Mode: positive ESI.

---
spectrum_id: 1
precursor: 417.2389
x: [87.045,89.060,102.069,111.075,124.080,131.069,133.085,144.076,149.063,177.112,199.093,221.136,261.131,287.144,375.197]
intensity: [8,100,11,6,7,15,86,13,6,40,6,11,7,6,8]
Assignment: Reads as magnesium adduct ion (MgC13H37N4O9+). Elutes at 3.6 min.

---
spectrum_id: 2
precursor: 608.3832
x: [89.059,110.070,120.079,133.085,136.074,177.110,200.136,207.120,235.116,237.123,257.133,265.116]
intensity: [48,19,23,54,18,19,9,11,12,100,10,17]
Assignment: Tentative composition C26H58NO14+. A better scan would help confirm this. Elutes at 3.3 min.

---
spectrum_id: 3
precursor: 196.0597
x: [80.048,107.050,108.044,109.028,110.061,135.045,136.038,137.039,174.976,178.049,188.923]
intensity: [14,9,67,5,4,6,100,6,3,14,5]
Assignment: [M+H]+ of C9H9NO4, probably N-Acetyl Mesalazine, CC(=O)Nc1ccc(O)c(C(=O)O)c1. Class: Benzene and substituted derivatives. Elutes at 1.4 min.
Ranked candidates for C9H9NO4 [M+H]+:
- N-Acetyl Mesalazine, CC(=O)Nc1ccc(O)c(C(=O)O)c1: 85%
- something else: 15%
Assigned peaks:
- 80.048 = C5H6N+
- 107.050 = C7H7O+
- 108.044 = C6H6NO+
- 109.028 = C6H5O2+
- 136.038 = C7H6NO2+
- 178.049 = C9H8NO3+

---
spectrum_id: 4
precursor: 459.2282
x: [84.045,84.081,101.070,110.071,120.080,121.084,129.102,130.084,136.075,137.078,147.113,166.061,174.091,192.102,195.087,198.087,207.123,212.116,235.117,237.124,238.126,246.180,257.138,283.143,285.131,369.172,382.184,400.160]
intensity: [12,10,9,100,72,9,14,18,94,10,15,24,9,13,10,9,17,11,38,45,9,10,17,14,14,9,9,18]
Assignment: Low-mass fragments fit 147.113 C6H15N2O2+, 129.102 C6H13N2O+, 120.080 C8H10N+, 110.071 C5H8N3+, 101.070 C4H9N2O+. No confident formula. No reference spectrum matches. Elutes at 3.3 min.

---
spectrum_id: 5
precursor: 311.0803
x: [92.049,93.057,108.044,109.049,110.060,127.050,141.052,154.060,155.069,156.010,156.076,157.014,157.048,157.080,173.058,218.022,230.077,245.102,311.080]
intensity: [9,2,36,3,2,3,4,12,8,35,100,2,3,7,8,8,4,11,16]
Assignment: [M+H]+ of C12H14N4O4S, probably Sulfadimethoxine, COc1cc(NS(=O)(=O)c2ccc(N)cc2)nc(OC)n1. Class: Benzene and substituted derivatives. Elutes at 3.8 min.
Ranked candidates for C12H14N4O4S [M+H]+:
- Sulfadimethoxine, COc1cc(NS(=O)(=O)c2ccc(N)cc2)nc(OC)n1: 79%
- sulphamoprine, COc1cc(OC)nc(NS(=O)(=O)c2ccc(N)cc2)n1: 9%
- Sulfadoxine, COc1ncnc(NS(=O)(=O)c2ccc(N)cc2)c1OC: 5%
- something else: 7%
Assigned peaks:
- 92.049 = C6H6N+ (*c1ccc(N)cc1)
- 108.044 = C6H6NO+
- 154.060 = C6H8N3O2+ (*Nc1cc(OC)nc(OC)n1)
- 155.069 = C8H11O3+
- 156.010 = C6H6NO2S+ (*S(=O)(=O)c1ccc(N)cc1)
- 156.076 = C6H10N3O2+ (*Nc1cc(OC)nc(OC)n1)
- 218.022 = C6H8N3O4S+ (*S(=O)(=O)Nc1cc(OC)nc(OC)n1)
- 245.102 = C12H13N4O2+
- 311.080 = C12H15N4O4S+ precursor

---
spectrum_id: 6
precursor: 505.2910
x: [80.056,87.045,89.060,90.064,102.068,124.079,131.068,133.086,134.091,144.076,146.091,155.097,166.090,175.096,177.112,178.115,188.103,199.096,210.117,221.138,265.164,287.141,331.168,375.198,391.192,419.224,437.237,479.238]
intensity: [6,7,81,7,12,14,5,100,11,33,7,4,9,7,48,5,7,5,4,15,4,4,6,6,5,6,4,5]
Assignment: Low-mass fragments fit 89.060 C4H9O2+. No confident formula. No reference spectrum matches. Elutes at 3.8 min.

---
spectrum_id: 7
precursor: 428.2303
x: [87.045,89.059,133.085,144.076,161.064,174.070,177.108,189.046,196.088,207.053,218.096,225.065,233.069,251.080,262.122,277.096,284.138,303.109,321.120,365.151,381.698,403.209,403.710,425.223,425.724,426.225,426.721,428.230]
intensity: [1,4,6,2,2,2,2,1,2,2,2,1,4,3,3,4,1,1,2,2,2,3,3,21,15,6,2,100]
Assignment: Low-mass fragments fit 89.059 C4H9O2+. No confident formula. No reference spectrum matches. Elutes at 3.6 min.

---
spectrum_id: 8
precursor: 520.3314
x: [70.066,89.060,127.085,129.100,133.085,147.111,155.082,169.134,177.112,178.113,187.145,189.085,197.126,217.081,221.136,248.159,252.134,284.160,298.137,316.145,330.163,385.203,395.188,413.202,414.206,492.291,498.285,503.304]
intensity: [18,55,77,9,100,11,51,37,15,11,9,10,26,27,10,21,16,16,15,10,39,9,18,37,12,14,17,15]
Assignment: Tentative composition C22H50NO12+. The call may need more than this one scan. Elutes at 3.2 min.

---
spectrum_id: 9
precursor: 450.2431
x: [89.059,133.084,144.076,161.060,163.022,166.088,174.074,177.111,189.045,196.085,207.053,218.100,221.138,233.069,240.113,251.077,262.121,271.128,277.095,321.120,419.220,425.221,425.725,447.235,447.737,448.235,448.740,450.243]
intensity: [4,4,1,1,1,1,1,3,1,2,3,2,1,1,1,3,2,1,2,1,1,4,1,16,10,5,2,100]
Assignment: Low-mass fragments fit 89.059 C4H9O2+. No confident formula. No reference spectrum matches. Elutes at 3.7 min.

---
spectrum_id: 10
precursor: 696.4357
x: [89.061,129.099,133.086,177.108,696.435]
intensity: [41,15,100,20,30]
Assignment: [M+NH4]+ of C30H62O16, probably HO-PEG15-OH, OCCOCCOCCOCCOCCOCCOCCOCCOCCOCCOCCOCCOCCOCCOCCO. Class: Organooxygen compounds. Elutes at 3.5 min.
Ranked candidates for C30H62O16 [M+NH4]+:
- HO-PEG15-OH, OCCOCCOCCOCCOCCOCCOCCOCCOCCOCCOCCOCCOCCOCCOCCO: 89%
- something else: 11%

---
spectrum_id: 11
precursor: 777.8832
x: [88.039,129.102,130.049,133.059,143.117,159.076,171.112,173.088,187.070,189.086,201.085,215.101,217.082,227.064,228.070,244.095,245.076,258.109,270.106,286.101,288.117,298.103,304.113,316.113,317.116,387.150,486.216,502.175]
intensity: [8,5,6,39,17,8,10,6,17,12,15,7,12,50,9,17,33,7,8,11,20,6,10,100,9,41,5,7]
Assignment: Low-mass fragments fit 171.112 C8H15N2O2+, 159.076 C6H11N2O3+, 143.117 C7H15N2O+, 130.049 C5H8NO3+, 129.102 C6H13N2O+, 88.039 C3H6NO2+. No confident formula. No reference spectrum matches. Elutes at 3.0 min.

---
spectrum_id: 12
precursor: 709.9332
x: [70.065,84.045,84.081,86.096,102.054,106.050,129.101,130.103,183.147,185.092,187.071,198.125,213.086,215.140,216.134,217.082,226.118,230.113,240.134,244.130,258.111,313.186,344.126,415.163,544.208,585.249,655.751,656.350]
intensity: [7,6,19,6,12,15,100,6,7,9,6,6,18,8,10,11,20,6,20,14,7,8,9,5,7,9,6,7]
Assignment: Low-mass fragments fit 106.050 C3H8NO3+, 102.054 C4H8NO2+, 86.096 C5H12N+, 84.081 C5H10N+, 84.045 C4H6NO+, 70.065 C4H8N+. No confident formula. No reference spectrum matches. Elutes at 3.0 min.

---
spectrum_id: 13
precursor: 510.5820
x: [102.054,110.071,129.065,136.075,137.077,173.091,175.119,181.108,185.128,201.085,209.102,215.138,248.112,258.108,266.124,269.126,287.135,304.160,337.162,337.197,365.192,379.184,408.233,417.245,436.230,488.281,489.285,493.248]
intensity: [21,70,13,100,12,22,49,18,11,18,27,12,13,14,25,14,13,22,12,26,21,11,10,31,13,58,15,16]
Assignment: Low-mass fragments fit 173.091 C7H13N2O3+, 136.075 C8H10NO+, 129.065 C5H9N2O2+, 102.054 C4H8NO2+. No confident formula. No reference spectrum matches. Elutes at 2.7 min.

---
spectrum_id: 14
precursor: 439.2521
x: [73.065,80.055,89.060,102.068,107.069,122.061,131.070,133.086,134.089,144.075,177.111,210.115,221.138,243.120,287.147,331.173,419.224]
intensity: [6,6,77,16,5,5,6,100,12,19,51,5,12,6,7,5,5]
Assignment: Low-mass fragments fit 89.060 C4H9O2+. No confident formula. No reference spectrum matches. Elutes at 3.7 min.

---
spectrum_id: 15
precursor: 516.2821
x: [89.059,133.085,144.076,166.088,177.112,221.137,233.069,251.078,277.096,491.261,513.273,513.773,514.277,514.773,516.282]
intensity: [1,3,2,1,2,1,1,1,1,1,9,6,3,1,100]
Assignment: Low-mass fragments fit 89.059 C4H9O2+. No confident formula. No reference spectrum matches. Elutes at 3.8 min.

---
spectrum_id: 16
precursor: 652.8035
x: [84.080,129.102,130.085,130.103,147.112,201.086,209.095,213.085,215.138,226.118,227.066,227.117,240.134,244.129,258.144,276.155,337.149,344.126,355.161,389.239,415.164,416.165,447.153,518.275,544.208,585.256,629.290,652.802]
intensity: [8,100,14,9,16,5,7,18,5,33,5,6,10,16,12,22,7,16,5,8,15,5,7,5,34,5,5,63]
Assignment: Low-mass fragments fit 147.112 C6H15N2O2+, 129.102 C6H13N2O+, 84.080 C5H10N+. No confident formula. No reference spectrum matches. Elutes at 2.8 min.

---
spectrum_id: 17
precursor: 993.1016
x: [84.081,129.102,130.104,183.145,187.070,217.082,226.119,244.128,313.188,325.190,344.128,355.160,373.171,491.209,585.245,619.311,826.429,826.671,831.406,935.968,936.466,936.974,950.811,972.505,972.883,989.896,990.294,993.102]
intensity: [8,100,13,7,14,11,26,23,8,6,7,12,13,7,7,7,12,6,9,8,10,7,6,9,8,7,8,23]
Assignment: Low-mass fragments fit 129.102 C6H13N2O+, 84.081 C5H10N+. No confident formula. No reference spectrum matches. Elutes at 3.0 min.

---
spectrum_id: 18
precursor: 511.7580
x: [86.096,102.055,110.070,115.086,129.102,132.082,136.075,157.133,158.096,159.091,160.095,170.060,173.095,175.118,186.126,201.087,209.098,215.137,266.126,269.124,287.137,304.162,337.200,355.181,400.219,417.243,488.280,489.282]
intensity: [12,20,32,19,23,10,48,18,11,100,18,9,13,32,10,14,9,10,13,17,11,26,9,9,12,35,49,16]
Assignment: Low-mass fragments fit 159.091 C10H11N2+, 158.096 C11H12N+, 157.133 C8H17N2O+, 136.075 C8H10NO+, 129.102 C6H13N2O+, 115.086 C5H11N2O+, 110.070 C5H8N3+, 102.055 C4H8NO2+, 86.096 C5H12N+. No confident formula. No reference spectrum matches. Elutes at 3.0 min.

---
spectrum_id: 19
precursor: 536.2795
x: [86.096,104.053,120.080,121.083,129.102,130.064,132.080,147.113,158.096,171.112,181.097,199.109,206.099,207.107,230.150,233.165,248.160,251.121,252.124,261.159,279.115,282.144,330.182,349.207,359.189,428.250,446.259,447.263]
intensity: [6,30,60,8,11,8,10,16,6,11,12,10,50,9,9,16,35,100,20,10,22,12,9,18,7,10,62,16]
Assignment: Low-mass fragments fit 158.096 C11H12N+, 147.113 C6H15N2O2+, 132.080 C9H10N+, 130.064 C9H8N+, 129.102 C6H13N2O+, 120.080 C8H10N+, 86.096 C5H12N+. No confident formula. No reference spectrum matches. Elutes at 3.7 min.

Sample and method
Sample origin: Homo sapiens
MS platform: impact
Sample: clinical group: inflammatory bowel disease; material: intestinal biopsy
